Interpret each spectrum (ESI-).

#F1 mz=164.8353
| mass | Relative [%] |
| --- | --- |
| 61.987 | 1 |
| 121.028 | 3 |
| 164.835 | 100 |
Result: Likely inorganic or metal-containing ion. A better scan would help confirm this. (p = 0.76). Retention 0.1 min. Energy setting: 30.

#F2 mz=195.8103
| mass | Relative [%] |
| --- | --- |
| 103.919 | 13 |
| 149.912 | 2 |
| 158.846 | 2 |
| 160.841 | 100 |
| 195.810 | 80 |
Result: Likely inorganic or metal-containing ion. (p = 0.80). Retention 0.1 min. Energy setting: 30.

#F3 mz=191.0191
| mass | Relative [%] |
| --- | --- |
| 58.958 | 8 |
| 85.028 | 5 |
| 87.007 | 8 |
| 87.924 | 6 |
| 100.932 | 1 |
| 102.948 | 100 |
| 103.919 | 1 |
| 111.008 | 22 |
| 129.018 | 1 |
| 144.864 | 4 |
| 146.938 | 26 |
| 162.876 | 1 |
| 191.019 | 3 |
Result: Ion formula C6H7O7-; adduct and structure open. Much of the strong signal is not assigned to this ion. The spectrum may be mixed. Retention 0.2 min. Energy setting: 30.

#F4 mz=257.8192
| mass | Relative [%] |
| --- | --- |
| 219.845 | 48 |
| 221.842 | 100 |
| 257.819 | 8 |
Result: Likely inorganic or metal-containing ion. (p = 0.80). Retention 0.3 min. Energy setting: 30.

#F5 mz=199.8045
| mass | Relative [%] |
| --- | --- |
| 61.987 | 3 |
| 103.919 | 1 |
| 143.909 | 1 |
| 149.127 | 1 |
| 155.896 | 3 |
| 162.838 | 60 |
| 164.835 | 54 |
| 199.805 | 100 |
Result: Likely inorganic or metal-containing ion. A better scan would help confirm this. (p = 0.78). Retention 0.3 min. Energy setting: 30.

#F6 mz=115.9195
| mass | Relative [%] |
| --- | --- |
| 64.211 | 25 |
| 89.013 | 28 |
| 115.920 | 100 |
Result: Likely inorganic or metal-containing ion. A better scan would help confirm this. (p = 0.75). Retention 0.4 min. Energy setting: 30.

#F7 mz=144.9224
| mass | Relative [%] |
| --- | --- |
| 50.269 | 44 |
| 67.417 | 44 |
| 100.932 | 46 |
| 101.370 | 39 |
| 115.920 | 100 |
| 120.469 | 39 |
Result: Likely inorganic or metal-containing ion. A better scan would help confirm this. (p = 0.67). Retention 0.4 min. Energy setting: 30.

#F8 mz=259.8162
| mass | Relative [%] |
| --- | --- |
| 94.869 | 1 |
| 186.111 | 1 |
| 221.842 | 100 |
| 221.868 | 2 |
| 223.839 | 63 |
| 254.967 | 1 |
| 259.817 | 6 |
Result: Likely inorganic or metal-containing ion. A better scan would help confirm this. (p = 0.78). Retention 0.5 min. Energy setting: 30.

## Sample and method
Sample origin: Arabidopsis thaliana
Instrument: Thermo Q Exactive HF hybrid Orbitrap
Preparation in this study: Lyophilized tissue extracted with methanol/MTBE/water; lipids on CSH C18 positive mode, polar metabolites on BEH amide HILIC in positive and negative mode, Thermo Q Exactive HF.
Sample: material: plant tissue; method: HILIC amide, negative mode
Dataset: Arabidopsis Nit1 knockout metabolomics
Repository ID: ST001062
